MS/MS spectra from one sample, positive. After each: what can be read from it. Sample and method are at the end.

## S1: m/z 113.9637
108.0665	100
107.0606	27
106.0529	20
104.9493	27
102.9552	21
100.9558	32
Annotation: Likely inorganic or metal-containing ion. A better scan would help confirm this. RT 741 s.

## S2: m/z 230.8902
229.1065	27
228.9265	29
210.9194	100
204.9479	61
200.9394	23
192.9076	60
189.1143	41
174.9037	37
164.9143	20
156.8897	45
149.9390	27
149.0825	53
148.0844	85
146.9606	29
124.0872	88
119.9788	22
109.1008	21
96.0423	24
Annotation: Likely inorganic or metal-containing ion. A better scan would help confirm this. RT 758 s.

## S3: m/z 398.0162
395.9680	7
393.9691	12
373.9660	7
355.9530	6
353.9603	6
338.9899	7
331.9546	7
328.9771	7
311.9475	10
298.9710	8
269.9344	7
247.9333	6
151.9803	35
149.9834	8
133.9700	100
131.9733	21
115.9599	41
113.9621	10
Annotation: Likely inorganic or metal-containing ion. RT 770 s.

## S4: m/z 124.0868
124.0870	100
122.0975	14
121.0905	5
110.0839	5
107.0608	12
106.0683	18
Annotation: Ion C6H10N3+, likely [M+H]+ of C6H9N3; structure open. RT 730 s.

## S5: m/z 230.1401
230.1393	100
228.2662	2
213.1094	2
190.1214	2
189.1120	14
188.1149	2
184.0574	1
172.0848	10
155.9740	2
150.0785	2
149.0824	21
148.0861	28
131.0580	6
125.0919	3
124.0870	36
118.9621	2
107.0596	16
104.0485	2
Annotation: Best ion formula, uncertain: C12H16N5+. This ion alone may not settle the call. RT 736 s.
Fragment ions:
104.0485 C7H6N+ (loss of C5H10N4)
107.0596 C6H7N2+ (loss of C6H9N3)
124.0870 C6H10N3+ (loss of C6H6N2)
148.0861 C8H10N3+ (loss of C4H6N2)
149.0824 C7H9N4+ (loss of C5H7N)
230.1393 C12H16N5+ (precursor)

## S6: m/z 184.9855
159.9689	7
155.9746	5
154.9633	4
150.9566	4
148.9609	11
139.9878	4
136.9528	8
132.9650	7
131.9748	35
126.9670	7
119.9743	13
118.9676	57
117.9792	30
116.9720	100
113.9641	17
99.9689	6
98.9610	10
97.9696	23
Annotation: Likely inorganic or metal-containing ion. RT 743 s.

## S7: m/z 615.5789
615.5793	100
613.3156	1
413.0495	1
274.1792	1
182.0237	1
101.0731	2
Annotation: The ion is C38H76N2NaO2+. This ion alone may not settle the call. RT 710 s.

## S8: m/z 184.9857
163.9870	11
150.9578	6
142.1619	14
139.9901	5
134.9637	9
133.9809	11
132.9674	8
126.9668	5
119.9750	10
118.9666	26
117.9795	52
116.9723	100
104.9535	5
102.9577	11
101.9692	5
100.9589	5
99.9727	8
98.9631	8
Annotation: Likely inorganic or metal-containing ion. RT 708 s.

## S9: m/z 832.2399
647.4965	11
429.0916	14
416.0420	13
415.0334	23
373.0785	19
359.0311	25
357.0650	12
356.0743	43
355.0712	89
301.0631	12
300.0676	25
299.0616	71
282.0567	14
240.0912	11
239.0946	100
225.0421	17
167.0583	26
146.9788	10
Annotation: Likely siloxane background ion. RT 716 s.

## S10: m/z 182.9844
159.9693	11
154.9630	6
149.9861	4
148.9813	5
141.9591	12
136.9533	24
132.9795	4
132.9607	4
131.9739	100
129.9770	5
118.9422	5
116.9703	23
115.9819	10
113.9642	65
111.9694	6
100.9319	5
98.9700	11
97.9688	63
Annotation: Likely inorganic or metal-containing ion. RT 751 s.

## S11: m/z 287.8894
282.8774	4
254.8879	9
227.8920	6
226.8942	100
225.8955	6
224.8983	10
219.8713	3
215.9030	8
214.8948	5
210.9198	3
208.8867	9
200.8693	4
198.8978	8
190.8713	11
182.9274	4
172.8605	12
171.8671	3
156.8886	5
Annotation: Likely inorganic or metal-containing ion. RT 755 s.

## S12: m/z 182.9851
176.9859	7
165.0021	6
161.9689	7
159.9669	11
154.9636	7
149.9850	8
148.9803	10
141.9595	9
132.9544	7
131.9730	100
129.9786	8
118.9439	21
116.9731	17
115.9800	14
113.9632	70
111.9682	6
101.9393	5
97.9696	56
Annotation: Likely inorganic or metal-containing ion. RT 784 s.

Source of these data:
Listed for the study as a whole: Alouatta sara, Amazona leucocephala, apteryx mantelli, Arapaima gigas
Acquired on: maXis
Order: sphenisciformes
Extract: methanol (100%)
Method: positive ESI, C18, maXis qTOF
Material: gall bladder
Study: BileAcid - AnimalExtracts 88 positive
Tags: bile acid, animal extract
